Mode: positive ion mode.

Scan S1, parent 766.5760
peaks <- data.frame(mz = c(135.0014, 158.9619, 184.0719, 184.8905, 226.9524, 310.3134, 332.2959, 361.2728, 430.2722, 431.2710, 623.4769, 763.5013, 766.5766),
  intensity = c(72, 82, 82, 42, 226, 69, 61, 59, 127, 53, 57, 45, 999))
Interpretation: Tentative composition C44H81NO7P+. Retention time: 649 s.

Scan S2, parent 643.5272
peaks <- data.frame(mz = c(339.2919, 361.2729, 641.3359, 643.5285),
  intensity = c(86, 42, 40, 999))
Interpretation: Tentative composition C39H72NaO5+. Retention time: 763 s.

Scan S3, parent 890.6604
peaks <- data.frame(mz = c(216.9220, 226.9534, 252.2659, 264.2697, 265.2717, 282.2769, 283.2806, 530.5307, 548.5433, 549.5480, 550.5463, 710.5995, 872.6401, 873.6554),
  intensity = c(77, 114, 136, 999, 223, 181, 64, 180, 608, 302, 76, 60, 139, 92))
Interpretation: Tentatively the lipid Hex2Cer 36:1;O2 (C48H91NO13, [M+H]+). Another ion of the same compound would help confirm this. Confidence 0.59. Retention time: 641 s.
Peak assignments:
- m/z 226.9534 C3HNO11+•
- m/z 264.2697 C18H34N+
- m/z 530.5307 C36H68NO+

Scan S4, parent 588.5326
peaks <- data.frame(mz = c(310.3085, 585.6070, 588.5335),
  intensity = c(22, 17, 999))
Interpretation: Composition C36H71NNaO3+; not identified further. Another ion of the same compound would help confirm this. Retention time: 723 s.

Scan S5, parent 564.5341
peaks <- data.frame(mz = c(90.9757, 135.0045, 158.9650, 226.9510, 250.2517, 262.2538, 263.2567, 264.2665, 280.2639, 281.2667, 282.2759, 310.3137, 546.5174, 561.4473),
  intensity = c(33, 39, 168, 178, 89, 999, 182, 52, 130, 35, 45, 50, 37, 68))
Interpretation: Tentatively the lipid Cer 36:2;O2 (C36H69NO3, [M+H]+). Confidence 0.69. Retention time: 685 s.
Peak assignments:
- m/z 250.2517 C17H32N+
- m/z 262.2538 C18H32N+
- m/z 280.2639 C18H34NO+

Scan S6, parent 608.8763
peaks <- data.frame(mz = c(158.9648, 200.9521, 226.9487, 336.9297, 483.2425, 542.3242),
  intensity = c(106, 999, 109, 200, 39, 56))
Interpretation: Reads as inorganic or metal-containing ion. Confidence 0.80. Retention time: 792 s.

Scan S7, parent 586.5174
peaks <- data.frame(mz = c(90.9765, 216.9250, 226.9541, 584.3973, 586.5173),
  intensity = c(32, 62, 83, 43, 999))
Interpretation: Composition C36H69NNaO3+; not identified further. Another ion of the same compound would help confirm this. Retention time: 685 s.

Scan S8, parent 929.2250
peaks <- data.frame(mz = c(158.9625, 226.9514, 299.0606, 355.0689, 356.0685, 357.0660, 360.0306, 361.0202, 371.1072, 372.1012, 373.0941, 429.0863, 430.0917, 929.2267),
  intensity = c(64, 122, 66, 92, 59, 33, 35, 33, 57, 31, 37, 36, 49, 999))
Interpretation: Reads as siloxane background ion. A better scan would help confirm this. Confidence 0.93. Retention time: 682 s.

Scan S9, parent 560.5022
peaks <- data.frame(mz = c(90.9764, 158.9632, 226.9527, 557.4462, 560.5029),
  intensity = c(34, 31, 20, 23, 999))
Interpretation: Composition C34H67NNaO3+; not identified further. Another ion of the same compound would help confirm this. Retention time: 680 s.

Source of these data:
Source given for the study: food metagenome
Acquired on: maXis
Study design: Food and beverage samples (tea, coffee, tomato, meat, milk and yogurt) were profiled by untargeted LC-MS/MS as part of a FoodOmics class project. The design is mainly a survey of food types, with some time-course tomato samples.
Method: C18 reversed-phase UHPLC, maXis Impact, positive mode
Material: beef
Extract: ethanol
Dataset: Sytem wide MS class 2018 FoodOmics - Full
